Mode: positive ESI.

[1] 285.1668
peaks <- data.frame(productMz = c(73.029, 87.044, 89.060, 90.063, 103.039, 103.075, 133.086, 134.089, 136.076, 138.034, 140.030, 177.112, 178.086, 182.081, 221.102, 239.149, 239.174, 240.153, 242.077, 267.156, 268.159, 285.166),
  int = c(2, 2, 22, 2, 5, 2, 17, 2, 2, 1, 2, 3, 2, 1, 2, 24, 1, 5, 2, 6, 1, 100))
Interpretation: Neutral losses: H2O to 267.156. Fragments with one fitting formula: 103.039 C4H7O3+, 89.060 C4H9O2+, 87.044 C4H7O2+, 73.029 C3H5O2+. Elutes at 1.3 min.

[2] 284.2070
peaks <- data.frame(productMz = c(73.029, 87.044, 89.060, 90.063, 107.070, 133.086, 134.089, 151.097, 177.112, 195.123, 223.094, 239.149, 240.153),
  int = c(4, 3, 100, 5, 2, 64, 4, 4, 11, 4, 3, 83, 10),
  ann = c("C3H5O2+", NA, "C4H9O2+", NA, NA, "C6H13O3+", NA, NA, NA, "C8H19O5+", NA, "C10H23O6+", NA))
Interpretation: [M+NH4]+ of C12H26O6; best candidate, uncertain: 3,6,9,12,15-Pentaoxaheptadecan-1-ol, CCOCCOCCOCCOCCOCCO. Class: Organooxygen compounds. Elutes at 1.0 min.
Chance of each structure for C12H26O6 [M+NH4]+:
3,6,9,12,15-Pentaoxaheptadecan-1-ol, CCOCCOCCOCCOCCOCCO 55%
none of these 45%

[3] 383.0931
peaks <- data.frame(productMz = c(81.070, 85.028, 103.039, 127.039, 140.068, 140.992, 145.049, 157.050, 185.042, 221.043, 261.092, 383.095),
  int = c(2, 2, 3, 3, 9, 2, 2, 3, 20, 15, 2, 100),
  ann = c("C6H9+", "C4H5O2+", "C4H7O3+", "C6H7O3+", NA, NA, "C6H9O4+", "C7H9O4+", "C6H10NaO5+", "C9H10NaO5+", NA, "C15H20NaO10+ precursor"))
Interpretation: [M+Na]+ of C15H20O10; probably COc1cc(C(=O)OC2OC(CO)C(O)C(O)C2O)cc(O)c1OC or a near isomer. Elutes at 1.1 min.
Chance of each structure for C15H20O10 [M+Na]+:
Benzoic acid + 1O, 2MeO, O-Hex, COc1cc(C(=O)OC2OC(CO)C(O)C(O)C2O)cc(OC)c1O 11%
Glucosyringic acid, COc1cc(C(=O)O)cc(OC)c1OC1OC(CO)C(O)C(O)C1O 10%
COc1cc(C(=O)OC2OC(CO)C(O)C(O)C2O)cc(O)c1OC 6%
none of these 73%

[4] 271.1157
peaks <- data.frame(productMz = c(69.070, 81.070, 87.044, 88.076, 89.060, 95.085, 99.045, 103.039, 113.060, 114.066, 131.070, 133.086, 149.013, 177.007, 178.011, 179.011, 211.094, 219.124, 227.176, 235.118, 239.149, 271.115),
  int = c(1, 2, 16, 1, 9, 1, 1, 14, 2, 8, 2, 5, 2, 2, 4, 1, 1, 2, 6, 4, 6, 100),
  ann = c("C5H9+", "C6H9+", "C4H7O2+", NA, "C4H9O2+", "C7H11+", "C5H7O2+", "C4H7O3+", "C6H9O2+", NA, "C6H11O3+", "C6H13O3+", NA, NA, NA, NA, "C9H16NaO4+", "C10H19O5+", NA, "C10H19O6+", NA, "C11H20NaO6+ precursor"))
Interpretation: Ion formula probably C11H20NaO6+. Another ion of the same compound would help confirm this. Elutes at 1.0 min.

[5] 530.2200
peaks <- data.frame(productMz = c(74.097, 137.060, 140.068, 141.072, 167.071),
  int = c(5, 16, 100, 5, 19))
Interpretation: Ion formula probably C24H36NO12+. Another ion of the same compound would help confirm this. Much of the strong signal is not assigned to this ion. Elutes at 1.1 min.

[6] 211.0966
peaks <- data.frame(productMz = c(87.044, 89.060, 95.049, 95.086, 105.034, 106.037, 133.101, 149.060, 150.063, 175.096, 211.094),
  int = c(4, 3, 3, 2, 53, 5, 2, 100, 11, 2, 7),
  ann = c(NA, NA, NA, NA, "C7H5O+", NA, NA, "C9H9O2+", NA, NA, NA))
Interpretation: [M+H]+ of C11H14O4; a weak lead is 2-(2-Hydroxyethoxy)ethyl benzoate, O=C(OCCOCCO)c1ccccc1 or something close to it. Class: Benzene and substituted derivatives. Elutes at 1.2 min.
Chance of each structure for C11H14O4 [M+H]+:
2-(2-Hydroxyethoxy)ethyl benzoate, O=C(OCCOCCO)c1ccccc1 44%
none of these 56%

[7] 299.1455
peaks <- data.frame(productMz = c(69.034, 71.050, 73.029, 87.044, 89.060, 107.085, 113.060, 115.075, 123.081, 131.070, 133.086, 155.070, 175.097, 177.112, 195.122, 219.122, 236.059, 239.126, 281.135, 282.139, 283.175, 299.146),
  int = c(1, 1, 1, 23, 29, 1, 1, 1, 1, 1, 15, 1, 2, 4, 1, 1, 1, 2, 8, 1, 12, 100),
  ann = c(NA, NA, NA, "C4H7O2+", "C4H9O2+", NA, NA, NA, NA, "C6H11O3+", "C6H13O3+", NA, "C8H15O4+", "C8H17O4+", NA, NA, NA, "C11H20NaO4+", "C13H22NaO5+", NA, NA, "C13H24NaO6+ precursor"))
Interpretation: C13H24NaO6+; most likely C13H24O6 as [M+Na]+. No structure assigned. A better scan would help confirm this. Elutes at 1.4 min.

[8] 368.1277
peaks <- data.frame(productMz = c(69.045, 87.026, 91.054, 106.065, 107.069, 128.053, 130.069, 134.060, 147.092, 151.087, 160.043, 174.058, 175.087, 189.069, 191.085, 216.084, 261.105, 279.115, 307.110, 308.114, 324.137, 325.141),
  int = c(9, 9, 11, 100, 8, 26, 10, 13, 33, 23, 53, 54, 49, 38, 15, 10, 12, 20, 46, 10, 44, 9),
  ann = c("C3H5N2+", "C4H7S+", "C7H7+", "C7H8N+", NA, "C6H10NS+", "C6H12NS+", "C8H8NO+", "C9H11N2+", "C8H11N2O+", "C6H10NO2S+", "C7H12NO2S+", "C10H11N2O+", NA, NA, "C13H14NS+", "C14H17N2OS+", "C14H19N2O2S+", "C15H19N2O3S+", NA, "C15H22N3O3S+", NA))
Interpretation: [M+H]+ of C16H21N3O5S; a weak lead is CC1(C)SC(C(NC(=O)C(N)c2ccccc2)C(=O)O)NC1C(=O)O or something close to it. Class: Carboxylic acids and derivatives. Elutes at 1.3 min.
Chance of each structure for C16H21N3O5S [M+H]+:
CC1(C)SC(C(NC(=O)C(N)c2ccccc2)C(=O)O)NC1C(=O)O 60%
none of these 40%

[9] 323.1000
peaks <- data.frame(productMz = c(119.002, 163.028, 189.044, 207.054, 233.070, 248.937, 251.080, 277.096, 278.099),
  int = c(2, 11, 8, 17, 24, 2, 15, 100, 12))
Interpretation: Reads as metal adduct ion. Elutes at 1.1 min.

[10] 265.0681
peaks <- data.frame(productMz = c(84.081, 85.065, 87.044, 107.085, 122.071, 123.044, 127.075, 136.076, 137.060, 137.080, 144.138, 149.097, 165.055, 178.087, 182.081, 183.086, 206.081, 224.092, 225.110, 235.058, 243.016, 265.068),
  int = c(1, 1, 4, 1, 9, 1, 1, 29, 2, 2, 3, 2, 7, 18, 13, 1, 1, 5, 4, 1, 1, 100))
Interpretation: Ion formula probably C11H14NaO6+. A better scan would help confirm this. Elutes at 1.3 min.

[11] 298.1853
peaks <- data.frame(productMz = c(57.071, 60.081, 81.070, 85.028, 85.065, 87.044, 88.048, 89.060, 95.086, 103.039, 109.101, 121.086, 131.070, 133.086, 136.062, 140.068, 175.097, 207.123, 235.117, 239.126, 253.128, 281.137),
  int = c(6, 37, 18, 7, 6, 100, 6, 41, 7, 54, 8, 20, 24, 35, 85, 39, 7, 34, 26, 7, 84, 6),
  ann = c("C4H9+", NA, "C6H9+", "C4H5O2+", "C5H9O+", "C4H7O2+", NA, "C4H9O2+", "C7H11+", "C4H7O3+", "C8H13+", "C5H13O3+", "C6H11O3+", "C6H13O3+", NA, NA, NA, "C9H19O5+", "C10H19O6+", NA, "C10H21O7+", NA))
Interpretation: Ion formula C12H28NO7+; adduct and structure open. A better scan would help confirm this. Elutes at 1.2 min.

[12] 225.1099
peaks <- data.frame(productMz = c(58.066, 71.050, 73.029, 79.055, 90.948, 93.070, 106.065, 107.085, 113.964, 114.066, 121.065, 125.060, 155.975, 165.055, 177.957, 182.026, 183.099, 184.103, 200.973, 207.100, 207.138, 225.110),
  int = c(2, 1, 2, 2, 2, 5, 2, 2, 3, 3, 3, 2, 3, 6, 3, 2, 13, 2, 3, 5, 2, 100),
  ann = c(NA, "C4H7O+", "C3H5O2+", "C6H7+", NA, "C7H9+", NA, "C8H11+", NA, NA, "C8H9O+", "C7H9O2+", NA, NA, NA, NA, "C8H16NaO3+", NA, NA, "C10H16NaO3+", NA, "C10H18NaO4+ precursor"))
Interpretation: C10H18NaO4+; most likely C10H18O4 as [M+Na]+. No structure assigned. A better scan would help confirm this. Elutes at 1.1 min.
Chance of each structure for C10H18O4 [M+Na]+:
Sebacic acid, O=C(O)CCCCCCCCC(=O)O 10%
none of these 90%

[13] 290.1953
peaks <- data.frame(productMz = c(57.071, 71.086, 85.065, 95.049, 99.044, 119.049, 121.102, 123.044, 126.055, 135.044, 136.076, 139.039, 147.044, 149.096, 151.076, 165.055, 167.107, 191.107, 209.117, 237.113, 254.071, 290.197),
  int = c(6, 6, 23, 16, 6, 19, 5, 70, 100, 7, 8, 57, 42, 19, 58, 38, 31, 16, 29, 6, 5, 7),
  ann = c("C4H9+", "C5H11+", "C5H9O+", "C6H7O+", "C5H7O2+", "C8H7O+", "C9H13+", "C7H7O2+", "C6H8NO2+", "C8H7O2+", "C8H10NO+", "C7H7O3+", "C9H7O2+", "C10H13O+", "C9H11O2+", NA, NA, "C12H15O2+", "C12H17O3+", NA, NA, "C14H28NO5+ precursor"))
Interpretation: Ion formula probably C14H28NO5+. A better scan would help confirm this. Elutes at 1.3 min.

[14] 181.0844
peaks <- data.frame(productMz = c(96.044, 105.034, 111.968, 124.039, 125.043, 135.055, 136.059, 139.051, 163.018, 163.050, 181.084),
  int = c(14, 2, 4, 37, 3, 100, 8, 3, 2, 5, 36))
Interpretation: Ion formula probably C8H14NaO3+. A better scan would help confirm this. Much of the strong signal is not assigned to this ion. Elutes at 1.2 min.

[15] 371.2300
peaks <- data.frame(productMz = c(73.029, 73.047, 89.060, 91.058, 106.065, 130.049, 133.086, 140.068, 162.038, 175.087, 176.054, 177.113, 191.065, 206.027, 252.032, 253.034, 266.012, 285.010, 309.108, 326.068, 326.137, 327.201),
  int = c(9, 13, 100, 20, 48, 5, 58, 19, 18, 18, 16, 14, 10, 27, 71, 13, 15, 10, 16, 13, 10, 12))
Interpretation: Ion formula probably C16H35O9+. A better scan would help confirm this. Much of the strong signal is not assigned to this ion. Elutes at 1.2 min.

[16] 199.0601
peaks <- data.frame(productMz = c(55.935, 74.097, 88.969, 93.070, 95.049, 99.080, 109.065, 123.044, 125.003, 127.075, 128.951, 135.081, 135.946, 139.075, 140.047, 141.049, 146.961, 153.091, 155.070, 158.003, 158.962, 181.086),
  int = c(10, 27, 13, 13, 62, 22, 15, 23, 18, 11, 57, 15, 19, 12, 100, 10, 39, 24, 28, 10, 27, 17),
  ann = c(NA, NA, NA, "C7H9+", "C6H7O+", "C6H11O+", "C7H9O+", "C7H7O2+", NA, "C7H11O2+", NA, NA, NA, NA, "C7H8O3+•", NA, NA, NA, "C8H11O3+", NA, NA, NA))
Interpretation: [M+H]+ of C9H10O5; a weak lead is Syringic acid, COc1cc(C(=O)O)cc(OC)c1O or something close to it. Elutes at 1.1 min.
Chance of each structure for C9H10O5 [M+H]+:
Syringic acid, COc1cc(C(=O)O)cc(OC)c1O 27%
3-Hydroxy-4,5-dimethoxybenzoic acid, COc1cc(C(=O)O)cc(O)c1OC 12%
none of these 61%

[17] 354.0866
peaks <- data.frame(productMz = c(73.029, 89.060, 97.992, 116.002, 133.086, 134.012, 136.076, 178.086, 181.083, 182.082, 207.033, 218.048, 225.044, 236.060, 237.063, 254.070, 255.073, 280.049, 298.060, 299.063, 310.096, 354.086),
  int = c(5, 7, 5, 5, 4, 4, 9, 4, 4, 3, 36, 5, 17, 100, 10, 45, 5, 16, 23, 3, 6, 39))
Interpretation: Neutral losses: C5H7NO3 to 225.044. Fragments with one fitting formula: 89.060 C4H9O2+, 73.029 C3H5O2+. Elutes at 1.2 min.

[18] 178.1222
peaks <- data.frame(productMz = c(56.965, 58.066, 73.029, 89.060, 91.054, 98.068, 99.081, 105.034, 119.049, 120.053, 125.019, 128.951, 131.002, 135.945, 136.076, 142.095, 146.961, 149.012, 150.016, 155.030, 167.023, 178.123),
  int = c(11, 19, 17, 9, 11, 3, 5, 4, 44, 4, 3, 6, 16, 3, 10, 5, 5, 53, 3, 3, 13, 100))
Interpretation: Ion formula C11H16NO+; adduct and structure open. A better scan would help confirm this. Elutes at 1.2 min.

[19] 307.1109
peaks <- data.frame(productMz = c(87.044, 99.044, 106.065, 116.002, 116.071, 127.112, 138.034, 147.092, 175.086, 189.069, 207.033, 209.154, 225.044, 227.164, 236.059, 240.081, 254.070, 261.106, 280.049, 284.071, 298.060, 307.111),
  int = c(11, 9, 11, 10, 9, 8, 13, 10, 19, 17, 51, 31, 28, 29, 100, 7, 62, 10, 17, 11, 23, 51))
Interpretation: Ion formula probably C15H19N2O3S+. Another ion of the same compound would help confirm this. Elutes at 1.3 min.

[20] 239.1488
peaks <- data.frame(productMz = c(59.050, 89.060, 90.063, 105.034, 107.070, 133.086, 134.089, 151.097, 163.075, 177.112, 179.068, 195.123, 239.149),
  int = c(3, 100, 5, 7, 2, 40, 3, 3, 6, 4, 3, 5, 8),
  ann = c(NA, "C4H9O2+", NA, "C7H5O+", NA, "C6H13O3+", NA, NA, NA, NA, NA, "C8H19O5+", "C10H23O6+ precursor"))
Interpretation: [M+H]+ of C10H22O6; probably pentaethylene glycol, OCCOCCOCCOCCOCCO or a near isomer. Class: Organooxygen compounds. Elutes at 1.3 min.
Chance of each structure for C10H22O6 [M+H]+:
pentaethylene glycol, OCCOCCOCCOCCOCCO 46%
none of these 54%

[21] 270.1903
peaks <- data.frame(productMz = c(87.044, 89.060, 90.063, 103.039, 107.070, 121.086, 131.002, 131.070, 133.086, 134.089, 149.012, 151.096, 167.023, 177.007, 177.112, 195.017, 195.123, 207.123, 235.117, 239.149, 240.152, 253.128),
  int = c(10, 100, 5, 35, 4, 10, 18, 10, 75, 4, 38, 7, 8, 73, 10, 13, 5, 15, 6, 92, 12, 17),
  ann = c("C4H7O2+", "C4H9O2+", NA, "C4H7O3+", NA, "C5H13O3+", NA, "C6H11O3+", "C6H13O3+", NA, NA, "C6H15O4+", NA, NA, "C8H17O4+", NA, "C8H19O5+", "C9H19O5+", NA, "C10H23O6+", NA, NA))
Interpretation: C11H28NO6+; most likely C11H24O6 as [M+NH4]+. No structure assigned. Class: Organooxygen compounds. Elutes at 1.1 min.
Chance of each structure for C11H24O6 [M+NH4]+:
2-[2-[2-[2-(ethoxymethoxy)ethoxy]ethoxy]ethoxy]ethanol, CCOCOCCOCCOCCOCCO 32%
2,5,8,11,14-Pentaoxahexadecan-16-ol, COCCOCCOCCOCCOCCO 11%
none of these 57%

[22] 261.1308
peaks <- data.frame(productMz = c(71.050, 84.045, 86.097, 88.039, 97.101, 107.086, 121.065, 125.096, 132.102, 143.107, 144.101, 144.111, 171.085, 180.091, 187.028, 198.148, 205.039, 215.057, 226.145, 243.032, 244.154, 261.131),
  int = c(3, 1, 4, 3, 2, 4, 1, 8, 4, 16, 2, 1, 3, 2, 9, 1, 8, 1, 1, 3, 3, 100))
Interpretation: Fragments with one fitting formula: 107.086 C8H11+, 97.101 C7H13+, 88.039 C3H6NO2+, 86.097 C5H12N+, 84.045 C4H6NO+. Elutes at 1.0 min.

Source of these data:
Source: Homo sapiens
Acquired on: Q Exactive
Study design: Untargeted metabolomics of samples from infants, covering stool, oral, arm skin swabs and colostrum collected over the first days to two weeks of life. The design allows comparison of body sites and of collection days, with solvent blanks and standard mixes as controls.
Sample metadata: time: day 4; extract: ethanol-water (9:1); method: C18 reverse phase, positive ESI, Q Exactive; material: feces
Tags: SEED, untargeted metabolomics, fecal
